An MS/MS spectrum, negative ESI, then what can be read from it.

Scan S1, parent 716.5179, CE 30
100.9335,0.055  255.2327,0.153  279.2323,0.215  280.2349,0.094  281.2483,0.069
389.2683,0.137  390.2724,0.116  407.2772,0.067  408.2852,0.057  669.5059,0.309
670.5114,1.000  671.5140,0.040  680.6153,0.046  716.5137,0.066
The ion is C43H71O8-. What was isolated is the M+1 isotope of that ion. Eluted at 7.2 min.

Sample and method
Source: Mus musculus
MS platform: Thermo Orbitrap Exploris 120
This injection: material: ileal contents; extract: 80% methanol-water; dose: 12 mg/kg; strain: C57BL/6J; time: 8 weeks; treatment: sodium fluoride (gavage)
Project: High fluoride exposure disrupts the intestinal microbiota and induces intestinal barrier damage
